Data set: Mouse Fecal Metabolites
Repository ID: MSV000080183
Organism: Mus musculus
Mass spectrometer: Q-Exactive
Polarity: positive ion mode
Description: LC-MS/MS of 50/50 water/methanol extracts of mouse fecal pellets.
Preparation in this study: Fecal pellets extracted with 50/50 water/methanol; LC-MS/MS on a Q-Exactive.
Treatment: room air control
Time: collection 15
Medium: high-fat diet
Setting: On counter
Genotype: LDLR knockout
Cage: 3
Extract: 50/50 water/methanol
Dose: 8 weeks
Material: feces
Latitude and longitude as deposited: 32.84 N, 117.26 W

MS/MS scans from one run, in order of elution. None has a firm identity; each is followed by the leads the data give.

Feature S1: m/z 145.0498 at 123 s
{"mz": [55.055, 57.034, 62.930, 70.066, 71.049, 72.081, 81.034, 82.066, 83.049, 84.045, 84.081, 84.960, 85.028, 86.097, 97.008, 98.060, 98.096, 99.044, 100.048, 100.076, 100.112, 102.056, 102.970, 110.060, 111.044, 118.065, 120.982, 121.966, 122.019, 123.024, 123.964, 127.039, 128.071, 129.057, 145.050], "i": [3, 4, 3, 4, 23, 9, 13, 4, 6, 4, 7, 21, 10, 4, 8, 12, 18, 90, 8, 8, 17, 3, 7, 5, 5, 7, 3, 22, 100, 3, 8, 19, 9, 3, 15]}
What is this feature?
Ion formula probably C6H9O4+. Some main peaks are unassigned, so the spectrum may be mixed.

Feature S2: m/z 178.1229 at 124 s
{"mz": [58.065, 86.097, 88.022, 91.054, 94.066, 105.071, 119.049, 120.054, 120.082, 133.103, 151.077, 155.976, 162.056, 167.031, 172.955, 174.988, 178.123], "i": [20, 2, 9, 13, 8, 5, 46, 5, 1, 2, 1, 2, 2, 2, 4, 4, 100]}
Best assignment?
Ion formula C11H16NO+; adduct and structure open. This scan alone may not settle the call.
Peak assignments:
- 58.065: C3H8N+
- 91.054: C7H7+ (loss of C4H9NO)
- 94.066: C6H8N+ (loss of C5H8O)
- 119.049: C8H7O+ (loss of C3H9N)
- 178.123: C11H16NO+ (precursor)

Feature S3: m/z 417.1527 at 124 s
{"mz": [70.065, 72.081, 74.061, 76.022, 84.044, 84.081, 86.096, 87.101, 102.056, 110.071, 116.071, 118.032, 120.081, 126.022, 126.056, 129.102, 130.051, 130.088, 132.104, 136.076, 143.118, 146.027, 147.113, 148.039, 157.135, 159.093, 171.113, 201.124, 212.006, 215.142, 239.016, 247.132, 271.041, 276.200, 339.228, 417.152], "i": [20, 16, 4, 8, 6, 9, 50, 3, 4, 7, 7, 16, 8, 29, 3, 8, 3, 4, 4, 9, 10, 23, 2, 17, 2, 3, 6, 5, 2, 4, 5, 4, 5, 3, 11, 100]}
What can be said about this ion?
Small ions: 120.081 C8H10N+, 116.071 C5H10NO2+, 102.056 C4H8NO2+, 86.096 C5H12N+, 84.081 C5H10N+, 84.044 C4H6NO+, 74.061 C3H8NO+, 72.081 C4H10N+, 70.065 C4H8N+. Often a marker: 120.081 (phenylalanine immonium), 86.096 (leucine or isoleucine immonium), 84.081 (lysine or pipecolate immonium); isomers are possible. No confident formula. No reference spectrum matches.

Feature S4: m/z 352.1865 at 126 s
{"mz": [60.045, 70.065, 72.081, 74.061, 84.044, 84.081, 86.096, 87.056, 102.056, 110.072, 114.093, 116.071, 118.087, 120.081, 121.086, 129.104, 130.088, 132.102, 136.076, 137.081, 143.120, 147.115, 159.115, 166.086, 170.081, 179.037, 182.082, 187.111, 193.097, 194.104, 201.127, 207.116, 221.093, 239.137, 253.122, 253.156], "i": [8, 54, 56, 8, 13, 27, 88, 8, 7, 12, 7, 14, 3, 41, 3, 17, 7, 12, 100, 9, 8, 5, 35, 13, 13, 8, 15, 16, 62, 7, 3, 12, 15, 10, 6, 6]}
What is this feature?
[M+H]+ of C17H25N3O5; a weak lead is Gly-Tyr-Ile, CCC(C)C(NC(=O)C(Cc1ccc(O)cc1)NC(=O)CN)C(=O)O or something close to it.
Peak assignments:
- 60.045: C2H6NO+
- 70.065: C4H8N+
- 72.081: C4H10N+
- 74.061: C3H8NO+
- 84.044: C4H6NO+
- 84.081: C5H10N+
- 86.096: C5H12N+
- 87.056: C3H7N2O+
- 110.072: C5H8N3+
- 116.071: C5H10NO2+
- 120.081: C8H10N+
- 132.102: C6H14NO2+
- 136.076: C8H10NO+
- 166.086: C9H12NO2+
- 170.081: C8H12NO3+
- 182.082: C9H12NO3+
- 187.111: C13H15O+
- 193.097: C10H13N2O2+
- 207.116: C16H15+
- 221.093: C11H13N2O3+
- 253.156: C13H21N2O3+ (loss of C4H5NO2)
Possible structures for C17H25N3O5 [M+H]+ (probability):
- Gly-Tyr-Ile, CCC(C)C(NC(=O)C(Cc1ccc(O)cc1)NC(=O)CN)C(=O)O, p=0.08
- Gly-Tyr-Leu, CC(C)CC(NC(=O)C(Cc1ccc(O)cc1)NC(=O)CN)C(=O)O, p=0.05
- Gly-Leu-Tyr, CC(C)CC(NC(=O)CN)C(=O)NC(Cc1ccc(O)cc1)C(=O)O, p=0.04
- other, p=0.83

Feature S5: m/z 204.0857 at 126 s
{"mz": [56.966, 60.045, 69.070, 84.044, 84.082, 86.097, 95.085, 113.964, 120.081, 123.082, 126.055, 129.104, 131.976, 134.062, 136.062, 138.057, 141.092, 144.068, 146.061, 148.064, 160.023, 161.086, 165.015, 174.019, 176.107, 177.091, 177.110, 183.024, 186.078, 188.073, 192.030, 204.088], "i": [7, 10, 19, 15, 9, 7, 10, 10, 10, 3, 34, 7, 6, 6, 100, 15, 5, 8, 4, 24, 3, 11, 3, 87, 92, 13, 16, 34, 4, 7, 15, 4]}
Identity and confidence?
Ion formula C8H14NO5+; adduct and structure open. This scan alone may not settle the call. Some main peaks are unassigned, so the spectrum may be mixed.

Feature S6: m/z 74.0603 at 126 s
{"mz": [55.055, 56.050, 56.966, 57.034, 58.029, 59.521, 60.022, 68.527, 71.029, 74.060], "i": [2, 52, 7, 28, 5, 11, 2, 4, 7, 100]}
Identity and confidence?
Likely formula C3H7NO ([M+H]+, ion C3H8NO+).
Peak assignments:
- 56.050: C3H6N+ (loss of H2O)
- 57.034: C3H5O+ (loss of NH3)
- 58.029: C2H4NO+ (loss of CH4)
- 74.060: C3H8NO+ (precursor)
Possible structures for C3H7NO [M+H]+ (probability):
- Aminoacetone, CC(=O)CN, p=0.27
- Propanamide, CCC(N)=O, p=0.04
- 3-Aminopropanal, NCCC=O, p=0.03
- other, p=0.66

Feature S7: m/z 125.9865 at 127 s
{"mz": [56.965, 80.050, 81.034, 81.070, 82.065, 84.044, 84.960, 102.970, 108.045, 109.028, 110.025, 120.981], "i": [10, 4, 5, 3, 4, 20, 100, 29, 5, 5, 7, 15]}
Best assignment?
Likely calcium adduct ion: CaC3H4NO2+.

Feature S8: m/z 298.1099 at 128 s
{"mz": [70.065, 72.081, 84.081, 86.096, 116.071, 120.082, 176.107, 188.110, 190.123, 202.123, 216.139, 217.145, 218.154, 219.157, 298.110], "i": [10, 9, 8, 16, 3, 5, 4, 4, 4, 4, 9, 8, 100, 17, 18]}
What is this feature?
Losses from the precursor: SO3 to 218.154. Small ions: 86.096 C5H12N+, 84.081 C5H10N+, 72.081 C4H10N+, 70.065 C4H8N+. Often a marker: 86.096 (leucine or isoleucine immonium); isomers are possible. Tentative formulas, best first: C14H20NO4S+ (77% of fragment height). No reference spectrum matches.

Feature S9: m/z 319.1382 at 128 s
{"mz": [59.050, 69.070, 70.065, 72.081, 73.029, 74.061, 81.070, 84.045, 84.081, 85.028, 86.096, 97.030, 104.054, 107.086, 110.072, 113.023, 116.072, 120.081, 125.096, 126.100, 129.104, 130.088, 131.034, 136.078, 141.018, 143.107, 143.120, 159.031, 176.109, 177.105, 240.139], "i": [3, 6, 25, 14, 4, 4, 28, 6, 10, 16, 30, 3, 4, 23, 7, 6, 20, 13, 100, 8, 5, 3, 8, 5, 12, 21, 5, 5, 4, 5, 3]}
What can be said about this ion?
Losses from the precursor: C6H8O6 to 143.107. Small ions: 143.107 C8H15O2+, 120.081 C8H10N+, 113.023 C5H5O3+, 107.086 C8H11+, 86.096 C5H12N+, 85.028 C4H5O2+, 84.081 C5H10N+, 84.045 C4H6NO+, 81.070 C6H9+, 72.081 C4H10N+, 70.065 C4H8N+, 69.070 C5H9+. Often a marker: 86.096 (leucine or isoleucine immonium), 70.065 (proline immonium); isomers are possible. No confident formula. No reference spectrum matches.

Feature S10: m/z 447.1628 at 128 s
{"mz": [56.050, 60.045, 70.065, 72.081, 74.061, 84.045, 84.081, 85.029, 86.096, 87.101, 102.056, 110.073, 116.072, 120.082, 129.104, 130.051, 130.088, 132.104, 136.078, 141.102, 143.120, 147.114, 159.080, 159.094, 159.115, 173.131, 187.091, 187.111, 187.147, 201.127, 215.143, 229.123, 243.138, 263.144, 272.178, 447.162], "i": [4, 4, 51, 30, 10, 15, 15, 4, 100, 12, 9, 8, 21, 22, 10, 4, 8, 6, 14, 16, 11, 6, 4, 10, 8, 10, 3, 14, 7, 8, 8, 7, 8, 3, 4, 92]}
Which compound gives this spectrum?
Small ions: 102.056 C4H8NO2+, 86.096 C5H12N+, 84.081 C5H10N+, 84.045 C4H6NO+, 74.061 C3H8NO+, 72.081 C4H10N+, 70.065 C4H8N+. Often a marker: 86.096 (leucine or isoleucine immonium), 70.065 (proline immonium); isomers are possible. No confident formula. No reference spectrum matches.

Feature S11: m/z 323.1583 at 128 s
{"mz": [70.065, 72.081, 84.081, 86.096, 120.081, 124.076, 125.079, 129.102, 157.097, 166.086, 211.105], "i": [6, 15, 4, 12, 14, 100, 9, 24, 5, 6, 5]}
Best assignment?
Ion formula probably C16H23N2O5+. This scan alone may not settle the call.
Peak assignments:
- 70.065: C4H8N+
- 72.081: C4H10N+
- 84.081: C5H10N+
- 86.096: C5H12N+
- 120.081: C8H10N+
- 124.076: C7H10NO+
- 129.102: C6H13N2O+
- 157.097: C7H13N2O2+
- 166.086: C9H12NO2+

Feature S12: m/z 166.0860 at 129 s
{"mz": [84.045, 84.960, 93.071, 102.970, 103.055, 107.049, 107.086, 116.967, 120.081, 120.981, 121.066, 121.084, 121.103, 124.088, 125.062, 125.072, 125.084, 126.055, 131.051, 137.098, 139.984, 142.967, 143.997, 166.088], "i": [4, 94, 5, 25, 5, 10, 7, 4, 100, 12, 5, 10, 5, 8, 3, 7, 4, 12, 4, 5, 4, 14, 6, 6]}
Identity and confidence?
Tentatively Phenylalanine, NC(Cc1ccccc1)C(=O)O (C9H11NO2, [M+H]+). Some main peaks are unassigned, so the spectrum may be mixed.

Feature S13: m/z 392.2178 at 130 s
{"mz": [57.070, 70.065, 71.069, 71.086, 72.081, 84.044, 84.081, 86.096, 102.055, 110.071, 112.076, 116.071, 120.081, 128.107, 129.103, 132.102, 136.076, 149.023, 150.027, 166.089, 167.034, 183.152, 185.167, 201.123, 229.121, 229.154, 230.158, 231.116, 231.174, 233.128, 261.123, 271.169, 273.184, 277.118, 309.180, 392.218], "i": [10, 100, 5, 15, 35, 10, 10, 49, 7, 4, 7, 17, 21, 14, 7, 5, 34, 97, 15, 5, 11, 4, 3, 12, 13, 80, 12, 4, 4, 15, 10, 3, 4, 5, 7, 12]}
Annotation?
[M+H]+ of C20H29N3O5; a weak lead is Tyr-Pro-Ile, CCC(C)C(NC(=O)C1CCCN1C(=O)C(N)Cc1ccc(O)cc1)C(=O)O or something close to it.
Peak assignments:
- 57.070: C4H9+
- 70.065: C4H8N+
- 71.086: C5H11+
- 72.081: C4H10N+
- 84.044: C4H6NO+
- 84.081: C5H10N+
- 86.096: C5H12N+
- 102.055: C4H8NO2+
- 110.071: C5H8N3+
- 112.076: C6H10NO+
- 116.071: C5H10NO2+
- 120.081: C8H10N+
- 128.107: C7H14NO+
- 129.103: C6H13N2O+
- 132.102: C6H14NO2+
- 136.076: C8H10NO+
- 149.023: C8H5O3+
- 167.034: C8H7O4+
- 201.123: C9H17N2O3+
- 229.121: C13H15N3O+•
- 229.154: C11H21N2O3+
- 233.128: C13H17N2O2+
- 261.123: C14H17N2O3+
- 273.184: C18H25O2+
- 277.118: C14H17N2O4+
- 309.180: C16H25N2O4+ (loss of C4H5NO)
- 392.218: C20H30N3O5+ (precursor)

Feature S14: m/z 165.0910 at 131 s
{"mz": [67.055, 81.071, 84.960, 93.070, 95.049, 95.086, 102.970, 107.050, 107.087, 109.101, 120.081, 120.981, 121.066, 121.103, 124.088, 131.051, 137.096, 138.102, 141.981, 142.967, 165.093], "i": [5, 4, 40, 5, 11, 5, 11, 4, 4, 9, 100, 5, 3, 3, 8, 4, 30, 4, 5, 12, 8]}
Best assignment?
Losses from the precursor: CO to 137.096. Small ions: 120.081 C8H10N+, 109.101 C8H13+, 93.070 C7H9+. Often a marker: 120.081 (phenylalanine immonium); isomers are possible. No confident formula. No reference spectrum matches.

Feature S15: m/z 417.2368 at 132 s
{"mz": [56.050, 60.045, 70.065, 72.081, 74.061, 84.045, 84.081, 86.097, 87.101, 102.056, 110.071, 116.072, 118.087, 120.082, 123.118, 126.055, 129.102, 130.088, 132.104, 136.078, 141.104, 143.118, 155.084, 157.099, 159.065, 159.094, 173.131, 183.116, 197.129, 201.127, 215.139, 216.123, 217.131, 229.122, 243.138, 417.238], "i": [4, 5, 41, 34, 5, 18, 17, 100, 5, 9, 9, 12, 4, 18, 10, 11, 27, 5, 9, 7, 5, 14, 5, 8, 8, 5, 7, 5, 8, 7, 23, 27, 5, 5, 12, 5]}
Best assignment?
Likely formula C18H32N4O7 ([M+H]+, ion C18H33N4O7+). This scan alone may not settle the call.
Peak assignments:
- 56.050: C3H6N+
- 60.045: C2H6NO+
- 70.065: C4H8N+
- 72.081: C4H10N+
- 74.061: C3H8NO+
- 84.045: C4H6NO+
- 84.081: C5H10N+
- 86.097: C5H12N+
- 110.071: C5H8N3+
- 118.087: C5H12NO2+
- 126.055: C6H8NO2+
- 129.102: C6H13N2O+
- 143.118: C7H15N2O+
- 159.065: C7H11O4+
- 183.116: C14H15+
- 197.129: C10H17N2O2+
- 201.127: C14H17O+
- 215.139: C10H19N2O3+
- 216.123: C10H18NO4+
- 229.122: C15H17O2+
- 243.138: C16H19O2+
- 417.238: C18H33N4O7+ (precursor)

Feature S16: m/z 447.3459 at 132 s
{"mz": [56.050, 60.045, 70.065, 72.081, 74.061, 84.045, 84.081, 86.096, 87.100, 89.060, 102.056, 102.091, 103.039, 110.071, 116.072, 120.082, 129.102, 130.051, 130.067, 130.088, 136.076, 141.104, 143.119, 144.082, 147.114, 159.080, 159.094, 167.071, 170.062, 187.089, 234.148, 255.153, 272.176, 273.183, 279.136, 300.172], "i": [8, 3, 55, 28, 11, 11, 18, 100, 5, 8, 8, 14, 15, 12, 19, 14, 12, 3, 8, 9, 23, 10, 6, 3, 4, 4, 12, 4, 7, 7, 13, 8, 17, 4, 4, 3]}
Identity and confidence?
Small ions: 143.119 C7H15N2O+, 136.076 C8H10NO+, 103.039 C4H7O3+, 102.056 C4H8NO2+, 89.060 C4H9O2+, 86.096 C5H12N+, 84.081 C5H10N+, 84.045 C4H6NO+, 74.061 C3H8NO+, 72.081 C4H10N+, 70.065 C4H8N+, 56.050 C3H6N+. Often a marker: 136.076 (tyrosine immonium), 86.096 (leucine or isoleucine immonium), 84.081 (lysine or pipecolate immonium); isomers are possible. No confident formula. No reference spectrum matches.
